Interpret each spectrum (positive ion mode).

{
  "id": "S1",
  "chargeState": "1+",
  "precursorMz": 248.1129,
  "ions": [[69.0342,13,"C4H5O+"],[84.0813,27,"C5H10N+"],[86.0970,45,"C5H12N+"],[88.0763,15,"C4H10NO+"],[97.0288,35,"C5H5O2+"],[98.0969,23,"C6H12N+"],[104.0710,29,"C4H10NO2+"],[116.0710,15,"C5H10NO2+"],[127.0392,17,"C6H7O3+"],[143.0576,17],[170.0812,23,"C8H12NO3+"],[182.0812,23,"C9H12NO3+"],[230.1023,63,"C10H16NO5+"],[230.1385,100]]
}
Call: The ion is C10H18NO6+. Retention time: 21 s.
Candidates, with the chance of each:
- Linamarin, CC(C)(C#N)OC1OC(CO)C(O)C(O)C1O as [M+H]+: 0.30
- CCC(NC(C=O)C(O)C(O)C(O)CO)C(=O)O as [M+H-H2O]+: 0.18
- CC(C)(NCC(=O)C(O)C(O)C(O)CO)C(=O)O as [M+H-H2O]+ (in silico): 0.05
- something else: 0.47

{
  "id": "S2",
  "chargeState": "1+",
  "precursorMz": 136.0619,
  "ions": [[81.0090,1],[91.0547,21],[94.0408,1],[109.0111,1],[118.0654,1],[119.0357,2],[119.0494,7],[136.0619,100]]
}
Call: The ion is C5H6N5+. Retention time: 23 s.

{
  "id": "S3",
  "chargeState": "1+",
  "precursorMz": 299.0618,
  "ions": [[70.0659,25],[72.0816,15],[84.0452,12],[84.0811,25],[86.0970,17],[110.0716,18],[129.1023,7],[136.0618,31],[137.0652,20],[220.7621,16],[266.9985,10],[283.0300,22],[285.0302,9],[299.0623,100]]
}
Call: By mass alone: 136.0618 C5H6N5+, 110.0716 C5H8N3+, 86.0970 C5H12N+, 84.0811 C5H10N+. Commonly read as 136.0618 (protonated adenine), 110.0716 (histidine immonium), 86.0970 (leucine or isoleucine immonium), though other structures fit. Retention time: 24 s.

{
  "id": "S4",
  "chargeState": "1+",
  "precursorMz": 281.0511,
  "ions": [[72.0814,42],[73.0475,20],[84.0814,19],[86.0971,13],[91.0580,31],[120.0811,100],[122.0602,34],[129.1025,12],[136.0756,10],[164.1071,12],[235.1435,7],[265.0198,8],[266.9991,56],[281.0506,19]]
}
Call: Likely metal adduct ion. This scan alone may not settle the call. Retention time: 24 s.

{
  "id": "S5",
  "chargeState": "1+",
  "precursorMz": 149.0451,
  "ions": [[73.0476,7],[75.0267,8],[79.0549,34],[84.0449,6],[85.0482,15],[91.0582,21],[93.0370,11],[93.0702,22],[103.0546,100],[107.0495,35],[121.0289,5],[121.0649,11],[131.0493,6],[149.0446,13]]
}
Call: By mass alone: 84.0449 C4H6NO+, 79.0549 C6H7+. Retention time: 25 s.

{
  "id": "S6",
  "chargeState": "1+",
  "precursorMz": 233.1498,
  "ions": [[56.0502,11,"C3H6N+"],[70.0658,6,"C4H8N+"],[72.0815,12,"C4H10N+"],[74.0607,100,"C3H8NO+"],[84.0451,4,"C4H6NO+"],[84.0814,6,"C5H10N+"],[86.0970,34,"C5H12N+"],[110.0714,3],[120.0809,4,"C8H10N+"],[129.1023,3],[132.1021,20,"C6H14NO2+"],[187.1447,10,"C9H19N2O2+"],[222.9305,5],[233.1507,3,"C10H21N2O4+ precursor"]]
}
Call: C10H21N2O4+; most likely C10H20N2O4 as [M+H]+. No structure assigned. Retention time: 26 s.
Candidates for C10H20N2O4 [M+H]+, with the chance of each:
- Threonylleucine, CC(C)CC(NC(=O)C(N)C(C)O)C(=O)O: 0.30
- Thr-Ile, CCC(C)C(NC(=O)C(N)C(C)O)C(=O)O: 0.10
- something else: 0.60

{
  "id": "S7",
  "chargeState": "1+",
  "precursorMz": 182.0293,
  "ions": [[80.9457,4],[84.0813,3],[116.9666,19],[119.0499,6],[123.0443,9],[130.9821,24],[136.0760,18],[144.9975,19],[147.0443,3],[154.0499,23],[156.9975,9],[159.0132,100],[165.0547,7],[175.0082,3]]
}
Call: Likely inorganic or metal-containing ion. This scan alone may not settle the call. Retention time: 27 s.

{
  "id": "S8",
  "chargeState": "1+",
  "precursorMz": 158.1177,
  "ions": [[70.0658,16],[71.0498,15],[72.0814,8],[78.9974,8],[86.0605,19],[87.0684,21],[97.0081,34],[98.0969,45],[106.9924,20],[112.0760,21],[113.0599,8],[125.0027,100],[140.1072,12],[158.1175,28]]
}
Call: Tentative composition C8H16NO2+. Retention time: 32 s.

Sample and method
The study covers: Botrytis cinerea, Bacillus subtilis
MS platform: Q Exactive HF
Study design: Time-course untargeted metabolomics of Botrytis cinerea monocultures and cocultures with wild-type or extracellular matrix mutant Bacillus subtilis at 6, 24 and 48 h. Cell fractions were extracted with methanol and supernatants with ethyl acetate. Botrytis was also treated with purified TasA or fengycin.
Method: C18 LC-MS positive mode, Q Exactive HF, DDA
Title: Botrytis-Bacillus - Interaction
Keywords: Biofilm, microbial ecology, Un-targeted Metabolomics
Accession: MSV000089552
